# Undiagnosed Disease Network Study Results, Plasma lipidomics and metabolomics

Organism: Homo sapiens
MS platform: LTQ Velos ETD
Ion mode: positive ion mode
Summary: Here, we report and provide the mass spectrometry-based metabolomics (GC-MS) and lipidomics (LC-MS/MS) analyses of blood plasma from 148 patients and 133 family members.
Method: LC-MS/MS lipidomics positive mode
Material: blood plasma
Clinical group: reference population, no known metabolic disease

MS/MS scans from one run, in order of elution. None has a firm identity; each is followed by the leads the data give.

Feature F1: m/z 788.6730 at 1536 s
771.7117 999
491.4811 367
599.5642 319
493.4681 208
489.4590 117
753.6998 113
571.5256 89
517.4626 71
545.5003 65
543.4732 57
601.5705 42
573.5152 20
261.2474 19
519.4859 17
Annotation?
Ion formula probably C49H90NO6+. Some main peaks are unassigned, so the spectrum may be mixed.

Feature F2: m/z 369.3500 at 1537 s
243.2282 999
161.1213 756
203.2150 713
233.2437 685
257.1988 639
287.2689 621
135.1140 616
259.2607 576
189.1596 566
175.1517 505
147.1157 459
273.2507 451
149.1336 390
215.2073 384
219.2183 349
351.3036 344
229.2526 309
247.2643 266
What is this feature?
The ion is C27H45+. This scan alone may not settle the call. Some main peaks are unassigned, so the spectrum may be mixed.

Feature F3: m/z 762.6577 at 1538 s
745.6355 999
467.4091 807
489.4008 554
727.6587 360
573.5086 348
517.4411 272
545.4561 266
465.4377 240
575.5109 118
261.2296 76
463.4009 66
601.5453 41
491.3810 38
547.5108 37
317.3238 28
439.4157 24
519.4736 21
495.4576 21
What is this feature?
Ion formula probably C47H88NO6+. This scan alone may not settle the call.
Peaks: 467.4091: C29H55O4+; 545.4561: C35H61O4+; 573.5086: C34H69O6+ (loss of C13H19N)

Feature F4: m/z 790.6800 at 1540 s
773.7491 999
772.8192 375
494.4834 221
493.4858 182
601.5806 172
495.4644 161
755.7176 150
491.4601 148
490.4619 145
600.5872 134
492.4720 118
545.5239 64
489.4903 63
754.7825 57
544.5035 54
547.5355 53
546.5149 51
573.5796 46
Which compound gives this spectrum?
Ion formula probably C49H90NO6+. The selected precursor is its M+2 isotope peak.

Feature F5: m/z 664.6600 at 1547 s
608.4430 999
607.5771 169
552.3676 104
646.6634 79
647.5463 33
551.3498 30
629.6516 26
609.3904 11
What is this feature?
Ion formula probably C43H86NO3+. This scan alone may not settle the call. Some main peaks are unassigned, so the spectrum may be mixed.

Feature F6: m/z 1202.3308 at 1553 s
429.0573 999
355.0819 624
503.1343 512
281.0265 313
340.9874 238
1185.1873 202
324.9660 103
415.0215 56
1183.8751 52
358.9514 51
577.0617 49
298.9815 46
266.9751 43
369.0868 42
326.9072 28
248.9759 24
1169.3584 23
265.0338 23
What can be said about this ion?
Likely siloxane background ion. This scan alone may not settle the call.

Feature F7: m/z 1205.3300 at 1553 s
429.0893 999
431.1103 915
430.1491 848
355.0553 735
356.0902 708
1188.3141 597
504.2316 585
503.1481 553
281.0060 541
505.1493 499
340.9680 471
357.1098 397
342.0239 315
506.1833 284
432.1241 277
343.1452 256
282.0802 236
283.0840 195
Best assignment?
Likely siloxane background ion. This scan alone may not settle the call.

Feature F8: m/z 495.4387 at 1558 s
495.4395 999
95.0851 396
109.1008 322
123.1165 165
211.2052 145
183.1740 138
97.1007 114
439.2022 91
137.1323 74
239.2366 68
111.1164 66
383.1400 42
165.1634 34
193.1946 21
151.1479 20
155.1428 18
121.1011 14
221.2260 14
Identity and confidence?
Ion formula probably C31H59O4+.
Peaks: 95.0851: C7H11+; 97.1007: C7H13+; 109.1008: C8H13+; 111.1164: C8H15+; 123.1165: C9H15+; 137.1323: C10H17+; 151.1479: C11H19+; 155.1428: C10H19O+; 165.1634: C12H21+; 183.1740: C12H23O+; 193.1946: C14H25+; 211.2052: C14H27O+; 239.2366: C16H31O+; 495.4395: precursor

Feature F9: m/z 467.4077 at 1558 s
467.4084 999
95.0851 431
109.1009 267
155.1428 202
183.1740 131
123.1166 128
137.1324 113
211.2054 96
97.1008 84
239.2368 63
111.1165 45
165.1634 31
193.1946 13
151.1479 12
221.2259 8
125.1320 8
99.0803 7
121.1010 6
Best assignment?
Ion formula probably C29H55O4+. Class: Glycerolipids.
Peaks: 95.0851: C7H11+; 97.1008: C7H13+; 109.1009: C8H13+; 111.1165: C8H15+; 123.1166: C9H15+; 137.1324: C10H17+; 155.1428: C10H19O+; 165.1634: C12H21+; 183.1740: C12H23O+; 211.2054: C14H27O+; 239.2368: C16H31O+; 467.4084: precursor

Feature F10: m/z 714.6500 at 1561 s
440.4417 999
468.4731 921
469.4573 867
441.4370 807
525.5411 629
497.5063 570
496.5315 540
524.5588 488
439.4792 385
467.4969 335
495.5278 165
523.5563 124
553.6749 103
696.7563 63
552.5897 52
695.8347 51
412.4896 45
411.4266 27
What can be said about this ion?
Ion formula probably C43H86NO6+. The selected precursor is its M+2 isotope peak.

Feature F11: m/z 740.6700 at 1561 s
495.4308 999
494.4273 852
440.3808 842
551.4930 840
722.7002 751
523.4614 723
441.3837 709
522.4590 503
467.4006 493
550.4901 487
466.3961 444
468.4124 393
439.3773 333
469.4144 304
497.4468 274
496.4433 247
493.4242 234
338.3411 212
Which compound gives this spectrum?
Unknown.

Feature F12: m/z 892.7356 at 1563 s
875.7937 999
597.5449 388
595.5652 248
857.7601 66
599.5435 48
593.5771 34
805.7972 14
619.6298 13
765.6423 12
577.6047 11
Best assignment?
Ion formula probably C57H98NO6+. This scan alone may not settle the call. Some main peaks are unassigned, so the spectrum may be mixed.

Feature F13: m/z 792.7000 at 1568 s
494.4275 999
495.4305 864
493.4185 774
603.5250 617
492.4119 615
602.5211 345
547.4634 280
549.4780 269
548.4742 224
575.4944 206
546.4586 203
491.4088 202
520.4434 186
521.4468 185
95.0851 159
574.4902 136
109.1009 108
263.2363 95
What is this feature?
Fragments with one fitting formula: 109.1009 C8H13+, 95.0851 C7H11+.

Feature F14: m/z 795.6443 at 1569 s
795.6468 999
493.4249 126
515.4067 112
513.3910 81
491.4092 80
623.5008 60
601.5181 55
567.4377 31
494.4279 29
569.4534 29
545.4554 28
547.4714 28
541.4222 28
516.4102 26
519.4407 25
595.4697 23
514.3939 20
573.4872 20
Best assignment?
Ion formula probably C49H88NaO6+.
Peaks: 491.4092: C31H55O4+; 493.4249: C31H57O4+; 519.4407: C33H59O4+; 545.4554: C35H61O4+; 547.4714: C35H63O4+; 567.4377: C35H60NaO4+; 573.4872: C37H65O4+; 595.4697: C37H64NaO4+; 601.5181: C39H69O4+ (loss of C10H19NaO2); 623.5008: C39H68NaO4+ (loss of C10H20O2); 795.6468: precursor

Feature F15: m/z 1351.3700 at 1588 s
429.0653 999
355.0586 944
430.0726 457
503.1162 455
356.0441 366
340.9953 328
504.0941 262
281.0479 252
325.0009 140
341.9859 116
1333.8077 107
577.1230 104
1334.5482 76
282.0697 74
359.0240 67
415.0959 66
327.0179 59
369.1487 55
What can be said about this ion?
Likely siloxane background ion. This scan alone may not settle the call.

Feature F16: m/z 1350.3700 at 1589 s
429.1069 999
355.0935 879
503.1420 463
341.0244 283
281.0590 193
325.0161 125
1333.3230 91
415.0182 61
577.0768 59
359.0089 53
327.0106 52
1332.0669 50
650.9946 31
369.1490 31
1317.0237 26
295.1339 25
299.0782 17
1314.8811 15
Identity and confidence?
Likely siloxane background ion. This scan alone may not settle the call.

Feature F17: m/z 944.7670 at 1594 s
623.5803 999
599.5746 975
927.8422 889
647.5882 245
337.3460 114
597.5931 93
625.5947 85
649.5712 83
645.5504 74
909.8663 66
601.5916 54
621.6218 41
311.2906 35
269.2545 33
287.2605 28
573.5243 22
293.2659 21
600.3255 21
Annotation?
Ion formula probably C61H102NO6+.

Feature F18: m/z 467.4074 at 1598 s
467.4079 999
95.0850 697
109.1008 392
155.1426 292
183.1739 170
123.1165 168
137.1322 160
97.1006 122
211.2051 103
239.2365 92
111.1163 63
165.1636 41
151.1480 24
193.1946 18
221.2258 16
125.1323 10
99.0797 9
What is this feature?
Ion formula probably C29H55O4+. Class: Glycerolipids.
Peaks: 95.0850: C7H11+; 97.1006: C7H13+; 109.1008: C8H13+; 111.1163: C8H15+; 123.1165: C9H15+; 137.1322: C10H17+; 155.1426: C10H19O+; 165.1636: C12H21+; 183.1739: C12H23O+; 211.2051: C14H27O+; 239.2365: C16H31O+; 467.4079: precursor

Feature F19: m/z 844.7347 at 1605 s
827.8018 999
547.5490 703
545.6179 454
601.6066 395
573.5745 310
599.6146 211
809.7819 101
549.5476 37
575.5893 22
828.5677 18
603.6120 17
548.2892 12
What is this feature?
The ion is C53H98NO6+. This scan alone may not settle the call.

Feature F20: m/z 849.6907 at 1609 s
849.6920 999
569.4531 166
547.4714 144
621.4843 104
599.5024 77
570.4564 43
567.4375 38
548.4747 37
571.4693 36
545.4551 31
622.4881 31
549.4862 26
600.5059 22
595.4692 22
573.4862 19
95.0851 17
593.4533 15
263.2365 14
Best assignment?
Ion formula probably C53H94NaO6+.
Peaks: 95.0851: C7H11+; 263.2365: C18H31O+; 545.4551: C35H61O4+; 547.4714: C35H63O4+; 593.4533: C37H62NaO4+; 599.5024: C39H67O4+; 621.4843: C39H66NaO4+; 849.6920: precursor

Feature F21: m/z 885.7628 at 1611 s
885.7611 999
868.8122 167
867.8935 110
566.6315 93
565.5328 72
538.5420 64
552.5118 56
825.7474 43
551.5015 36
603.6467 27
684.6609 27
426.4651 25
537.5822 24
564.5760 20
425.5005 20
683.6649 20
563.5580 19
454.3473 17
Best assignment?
Ion formula probably C55H101N2O6+. Another ion of the same compound would help confirm this.

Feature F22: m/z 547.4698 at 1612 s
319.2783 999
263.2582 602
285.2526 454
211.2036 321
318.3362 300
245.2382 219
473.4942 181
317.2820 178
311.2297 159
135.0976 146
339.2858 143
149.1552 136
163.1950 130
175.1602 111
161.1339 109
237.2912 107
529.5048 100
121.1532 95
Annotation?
Ion formula probably C35H63O4+. This scan alone may not settle the call.

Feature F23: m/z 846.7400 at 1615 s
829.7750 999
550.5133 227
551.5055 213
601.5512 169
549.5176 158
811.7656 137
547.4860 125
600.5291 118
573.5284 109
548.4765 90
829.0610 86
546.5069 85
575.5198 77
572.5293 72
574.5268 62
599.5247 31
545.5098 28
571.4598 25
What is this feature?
Ion formula probably C53H98NO6+. The selected precursor is its M+2 isotope peak.

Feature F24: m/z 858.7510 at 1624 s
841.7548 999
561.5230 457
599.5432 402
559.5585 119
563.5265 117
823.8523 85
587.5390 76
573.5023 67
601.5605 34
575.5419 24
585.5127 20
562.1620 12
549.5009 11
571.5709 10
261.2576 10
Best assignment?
The ion is C54H100NO6+. This scan alone may not settle the call.

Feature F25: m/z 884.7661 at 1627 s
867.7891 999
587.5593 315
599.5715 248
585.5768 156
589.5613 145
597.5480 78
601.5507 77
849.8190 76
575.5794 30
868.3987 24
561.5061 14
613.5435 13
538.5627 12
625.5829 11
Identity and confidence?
Ion formula probably C56H102NO6+. This scan alone may not settle the call. Some main peaks are unassigned, so the spectrum may be mixed.
